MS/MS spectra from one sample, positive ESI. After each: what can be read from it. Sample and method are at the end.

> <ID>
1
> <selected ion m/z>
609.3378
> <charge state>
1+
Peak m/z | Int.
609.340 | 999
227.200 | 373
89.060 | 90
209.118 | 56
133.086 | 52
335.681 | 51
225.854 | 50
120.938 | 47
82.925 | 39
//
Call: [M+Na]+ of C34H50O8; best candidate, uncertain: Cc1cc(CCC(=O)OCCOCCOCCOC(=O)CCc2cc(C)c(O)c(C(C)(C)C)c2)cc(C(C)(C)C)c1O. Another ion of the same compound would help confirm this. (p = 0.65). RT 216 s.

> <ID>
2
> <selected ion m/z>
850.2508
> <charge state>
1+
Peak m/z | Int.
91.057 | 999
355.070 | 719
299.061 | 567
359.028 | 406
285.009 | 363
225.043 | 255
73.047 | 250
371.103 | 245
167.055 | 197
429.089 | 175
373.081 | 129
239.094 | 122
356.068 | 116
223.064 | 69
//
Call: Reads as siloxane background ion. (p = 0.95). RT 217 s.

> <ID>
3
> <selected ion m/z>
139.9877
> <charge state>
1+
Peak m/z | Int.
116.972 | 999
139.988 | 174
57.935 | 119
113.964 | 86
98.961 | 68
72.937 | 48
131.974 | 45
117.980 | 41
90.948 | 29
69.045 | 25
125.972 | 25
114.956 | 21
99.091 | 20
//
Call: Reads as inorganic or metal-containing ion. (p = 0.80). RT 221 s.

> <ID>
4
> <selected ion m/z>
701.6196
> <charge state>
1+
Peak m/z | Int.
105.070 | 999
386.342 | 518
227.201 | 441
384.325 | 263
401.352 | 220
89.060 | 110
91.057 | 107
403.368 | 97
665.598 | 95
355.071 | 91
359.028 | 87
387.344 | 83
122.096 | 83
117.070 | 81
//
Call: Formula candidates: C44H81N2O4+ 0.12. RT 205 s.

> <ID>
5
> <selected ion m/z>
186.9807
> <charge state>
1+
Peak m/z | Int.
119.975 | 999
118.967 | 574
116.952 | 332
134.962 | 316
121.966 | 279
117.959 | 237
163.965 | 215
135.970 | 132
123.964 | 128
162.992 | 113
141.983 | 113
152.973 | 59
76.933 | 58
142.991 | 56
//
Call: Reads as inorganic or metal-containing ion. (p = 0.80). RT 213 s.

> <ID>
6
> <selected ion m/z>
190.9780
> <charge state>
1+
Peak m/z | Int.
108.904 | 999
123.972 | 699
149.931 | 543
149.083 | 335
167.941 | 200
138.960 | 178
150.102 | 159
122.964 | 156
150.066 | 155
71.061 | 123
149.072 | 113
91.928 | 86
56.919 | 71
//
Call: Reads as inorganic or metal-containing ion. (p = 0.80). RT 243 s.

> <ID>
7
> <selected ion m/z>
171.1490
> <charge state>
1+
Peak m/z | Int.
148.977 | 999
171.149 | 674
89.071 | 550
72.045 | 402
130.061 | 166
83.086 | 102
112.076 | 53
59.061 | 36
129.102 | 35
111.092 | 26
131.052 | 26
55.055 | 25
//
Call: Likely 3-Cyclohexyl-1,1-dimethylurea, CN(C)C(=O)NC1CCCCC1 (C9H18N2O, [M+H]+). RT 192 s.

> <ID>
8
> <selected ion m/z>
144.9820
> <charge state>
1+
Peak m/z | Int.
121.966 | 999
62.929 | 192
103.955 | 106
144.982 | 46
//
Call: Reads as inorganic or metal-containing ion. (p = 0.80). RT 206 s.

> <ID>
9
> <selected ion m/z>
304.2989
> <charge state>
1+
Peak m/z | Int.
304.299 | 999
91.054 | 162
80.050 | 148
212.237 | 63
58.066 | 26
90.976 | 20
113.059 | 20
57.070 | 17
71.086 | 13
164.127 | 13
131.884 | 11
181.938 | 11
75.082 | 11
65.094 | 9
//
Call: Tentatively Benzododecinium, CCCCCCCCCCCC[N+](C)(C)Cc1ccccc1 or a related isomer (C21H38N, [M]+). (p = 0.69). RT 203 s.
Structure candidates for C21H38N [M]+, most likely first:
  0.34 Benzododecinium, CCCCCCCCCCCC[N+](C)(C)Cc1ccccc1
  0.06 Cetylpyridinium, CCCCCCCCCCCCCCCC[n+]1ccccc1
  0.60 not listed

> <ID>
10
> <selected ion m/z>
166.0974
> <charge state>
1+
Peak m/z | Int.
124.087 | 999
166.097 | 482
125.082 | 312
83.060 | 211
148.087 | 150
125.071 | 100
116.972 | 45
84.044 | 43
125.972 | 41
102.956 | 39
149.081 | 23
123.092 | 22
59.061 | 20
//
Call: Precursor loses H2O to 148.087, C2H2O to 124.087. C8H12N3O+; most likely C8H11N3O as [M+H]+. No structure assigned. (p = 0.88). RT 254 s.
Structure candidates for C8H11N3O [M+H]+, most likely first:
  0.09 N-(2,5-dimethylpyrimidin-4-yl)acetamide, CC(=O)Nc1nc(C)ncc1C (in silico)
  0.04 CC(=O)Nc1cnc(C)nc1C (in silico)
  0.04 CC(=O)Nc1nc(C)cnc1C (in silico)
  0.83 not listed

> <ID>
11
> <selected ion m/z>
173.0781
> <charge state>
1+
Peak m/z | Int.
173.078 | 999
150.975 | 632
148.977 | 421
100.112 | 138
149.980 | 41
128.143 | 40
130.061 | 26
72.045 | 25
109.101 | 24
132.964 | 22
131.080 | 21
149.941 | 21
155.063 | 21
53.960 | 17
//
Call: Reads as inorganic or metal-containing ion. (p = 0.80). RT 219 s.

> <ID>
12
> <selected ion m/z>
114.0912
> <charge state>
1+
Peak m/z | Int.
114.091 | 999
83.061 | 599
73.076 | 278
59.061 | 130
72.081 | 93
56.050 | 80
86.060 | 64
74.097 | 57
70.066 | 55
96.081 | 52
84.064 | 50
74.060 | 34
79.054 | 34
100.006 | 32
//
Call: Precursor loses C2H4 to 86.060, C2H2O to 72.081. C6H12NO+; most likely C6H11NO as [M+H]+. No structure assigned. RT 199 s.

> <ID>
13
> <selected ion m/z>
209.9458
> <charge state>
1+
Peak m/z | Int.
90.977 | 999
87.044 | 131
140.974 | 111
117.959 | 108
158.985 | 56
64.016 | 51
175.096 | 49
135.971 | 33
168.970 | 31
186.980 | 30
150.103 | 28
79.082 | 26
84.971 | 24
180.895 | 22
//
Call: Reads as inorganic or metal-containing ion. (p = 0.80). RT 264 s.

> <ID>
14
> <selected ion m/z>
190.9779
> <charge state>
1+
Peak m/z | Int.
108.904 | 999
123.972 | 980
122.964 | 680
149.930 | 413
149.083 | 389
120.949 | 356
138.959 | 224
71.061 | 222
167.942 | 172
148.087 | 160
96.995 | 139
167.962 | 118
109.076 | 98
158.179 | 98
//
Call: Reads as inorganic or metal-containing ion. (p = 0.80). RT 222 s.

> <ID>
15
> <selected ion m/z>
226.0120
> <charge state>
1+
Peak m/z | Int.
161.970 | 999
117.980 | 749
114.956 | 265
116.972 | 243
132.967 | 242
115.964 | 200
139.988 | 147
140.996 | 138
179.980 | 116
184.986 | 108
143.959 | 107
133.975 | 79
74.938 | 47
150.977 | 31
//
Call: Reads as inorganic or metal-containing ion. (p = 0.80). RT 197 s.

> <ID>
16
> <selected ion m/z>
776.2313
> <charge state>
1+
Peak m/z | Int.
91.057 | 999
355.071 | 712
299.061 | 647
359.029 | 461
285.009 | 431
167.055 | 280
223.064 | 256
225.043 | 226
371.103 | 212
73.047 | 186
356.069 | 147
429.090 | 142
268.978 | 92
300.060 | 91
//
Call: Reads as siloxane background ion. (p = 0.95). RT 200 s.

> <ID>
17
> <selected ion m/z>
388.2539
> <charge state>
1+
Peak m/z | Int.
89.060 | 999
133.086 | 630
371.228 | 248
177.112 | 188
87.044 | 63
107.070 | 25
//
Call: Precursor loses NH3 to 371.228. [M+NH4]+ of C16H34O9; best candidate, uncertain: Octaethylene glycol, OCCOCCOCCOCCOCCOCCOCCOCCO. Likely class: Organooxygen compounds. (p = 0.54). RT 193 s.
Structure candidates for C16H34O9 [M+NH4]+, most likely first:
  0.54 Octaethylene glycol, OCCOCCOCCOCCOCCOCCOCCOCCO
  0.46 not listed

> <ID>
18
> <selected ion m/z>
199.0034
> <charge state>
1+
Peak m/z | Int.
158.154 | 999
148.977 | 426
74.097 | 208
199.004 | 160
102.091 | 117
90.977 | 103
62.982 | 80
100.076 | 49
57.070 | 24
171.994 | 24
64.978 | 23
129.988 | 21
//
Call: Not annotated. RT 266 s.

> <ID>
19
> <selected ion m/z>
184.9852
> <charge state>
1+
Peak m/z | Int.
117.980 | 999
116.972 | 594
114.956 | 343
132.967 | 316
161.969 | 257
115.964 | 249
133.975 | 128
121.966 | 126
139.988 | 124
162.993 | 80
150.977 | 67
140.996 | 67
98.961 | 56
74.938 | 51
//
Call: Reads as inorganic or metal-containing ion. (p = 0.80). RT 260 s.

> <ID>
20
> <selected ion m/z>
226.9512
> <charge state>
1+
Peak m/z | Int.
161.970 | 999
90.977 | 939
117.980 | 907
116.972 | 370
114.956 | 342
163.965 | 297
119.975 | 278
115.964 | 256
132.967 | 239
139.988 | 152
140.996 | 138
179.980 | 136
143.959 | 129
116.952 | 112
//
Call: Reads as inorganic or metal-containing ion. (p = 0.80). RT 252 s.

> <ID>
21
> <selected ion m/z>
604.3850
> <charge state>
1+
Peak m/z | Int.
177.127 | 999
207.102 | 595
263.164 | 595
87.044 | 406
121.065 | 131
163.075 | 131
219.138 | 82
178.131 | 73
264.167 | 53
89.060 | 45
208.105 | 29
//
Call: [M+NH4]+ of C34H50O8; best candidate, uncertain: Cc1cc(CCC(=O)OCCOCCOCCOC(=O)CCc2cc(C)c(O)c(C(C)(C)C)c2)cc(C(C)(C)C)c1O. Likely class: Benzene and substituted derivatives. (p = 0.62). RT 240 s.
Structure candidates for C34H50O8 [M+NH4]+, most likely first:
  0.62 Cc1cc(CCC(=O)OCCOCCOCCOC(=O)CCc2cc(C)c(O)c(C(C)(C)C)c2)cc(C(C)(C)C)c1O
  0.38 not listed

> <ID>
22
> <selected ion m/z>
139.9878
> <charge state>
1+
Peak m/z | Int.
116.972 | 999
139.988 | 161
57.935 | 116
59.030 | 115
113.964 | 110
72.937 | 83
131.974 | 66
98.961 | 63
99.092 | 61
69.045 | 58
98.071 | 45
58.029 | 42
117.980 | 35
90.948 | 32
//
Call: Reads as nickel adduct ion (NiC4H6N2+). (p = 0.60). RT 190 s.

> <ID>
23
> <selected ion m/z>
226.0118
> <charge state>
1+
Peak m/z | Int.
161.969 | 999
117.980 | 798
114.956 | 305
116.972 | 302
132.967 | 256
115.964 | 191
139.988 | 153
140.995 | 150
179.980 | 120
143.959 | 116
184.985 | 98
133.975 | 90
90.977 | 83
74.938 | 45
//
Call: Reads as inorganic or metal-containing ion. (p = 0.80). RT 227 s.

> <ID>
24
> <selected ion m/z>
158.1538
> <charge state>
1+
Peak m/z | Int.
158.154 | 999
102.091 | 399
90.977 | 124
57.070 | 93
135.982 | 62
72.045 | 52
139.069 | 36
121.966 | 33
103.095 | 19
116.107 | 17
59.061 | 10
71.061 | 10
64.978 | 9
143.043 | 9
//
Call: Precursor loses C4H8 to 102.091. C9H20NO+; most likely C9H19NO as [M+H]+. No structure assigned. A better scan would help confirm this. (p = 0.92). RT 239 s.
Structure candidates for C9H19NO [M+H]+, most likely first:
  0.04 3-methyl-N-(2-methylpropyl)butanamide, CC(C)CNC(=O)CC(C)C
  0.04 N,N-dibutylformamide, CCCCN(C=O)CCCC
  0.04 N-(2-methylpropyl)pentanamide, CCCCC(=O)NCC(C)C
  0.88 not listed

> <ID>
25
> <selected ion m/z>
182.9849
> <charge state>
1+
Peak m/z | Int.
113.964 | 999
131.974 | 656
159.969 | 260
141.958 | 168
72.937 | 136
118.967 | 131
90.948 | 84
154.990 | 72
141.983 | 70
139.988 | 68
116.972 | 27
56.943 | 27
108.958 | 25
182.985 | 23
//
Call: Reads as inorganic or metal-containing ion. (p = 0.80). RT 225 s.

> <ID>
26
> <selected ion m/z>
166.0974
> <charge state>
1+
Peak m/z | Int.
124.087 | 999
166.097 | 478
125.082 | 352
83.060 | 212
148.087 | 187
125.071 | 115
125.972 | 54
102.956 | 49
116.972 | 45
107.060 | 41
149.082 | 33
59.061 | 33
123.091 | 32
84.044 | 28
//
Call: Precursor loses H2O to 148.087, C2H2O to 124.087. C8H12N3O+; most likely C8H11N3O as [M+H]+. No structure assigned. (p = 0.88). RT 206 s.
Structure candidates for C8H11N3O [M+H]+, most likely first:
  0.09 N-(2,5-dimethylpyrimidin-4-yl)acetamide, CC(=O)Nc1nc(C)ncc1C (in silico)
  0.04 CC(=O)Nc1cnc(C)nc1C (in silico)
  0.04 CC(=O)Nc1nc(C)cnc1C (in silico)
  0.83 not listed

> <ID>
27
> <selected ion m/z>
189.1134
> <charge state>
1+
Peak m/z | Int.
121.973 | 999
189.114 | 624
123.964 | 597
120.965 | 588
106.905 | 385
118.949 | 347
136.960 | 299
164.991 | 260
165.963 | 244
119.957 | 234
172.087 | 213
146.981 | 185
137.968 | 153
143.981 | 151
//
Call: Precursor loses NH3 to 172.087. Ion formula probably C10H13N4+. A better scan would help confirm this. Much of the strong signal is not assigned to this ion. RT 219 s.

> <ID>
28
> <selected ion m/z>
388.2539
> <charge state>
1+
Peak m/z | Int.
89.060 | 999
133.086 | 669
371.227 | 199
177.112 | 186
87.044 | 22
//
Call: Precursor loses NH3 to 371.227. [M+NH4]+ of C16H34O9; best candidate, uncertain: Octaethylene glycol, OCCOCCOCCOCCOCCOCCOCCOCCO. Likely class: Organooxygen compounds. (p = 0.53). RT 239 s.
Structure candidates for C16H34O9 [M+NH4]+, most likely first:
  0.53 Octaethylene glycol, OCCOCCOCCOCCOCCOCCOCCOCCO
  0.47 not listed

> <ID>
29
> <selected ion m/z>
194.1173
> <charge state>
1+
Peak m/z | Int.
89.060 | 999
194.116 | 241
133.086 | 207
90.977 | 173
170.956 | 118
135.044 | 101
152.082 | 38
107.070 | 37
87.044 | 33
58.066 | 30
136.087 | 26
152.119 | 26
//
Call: Precursor loses C3H9N to 135.044. Ion formula probably C11H16NO2+. (p = 0.57). RT 243 s.

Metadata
Instrument: Q Exactive
Study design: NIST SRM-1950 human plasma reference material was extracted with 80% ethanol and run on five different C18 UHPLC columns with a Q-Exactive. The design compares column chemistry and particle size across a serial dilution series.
Method: Luna 1.6 um C18 PS
Run type: blank
Study: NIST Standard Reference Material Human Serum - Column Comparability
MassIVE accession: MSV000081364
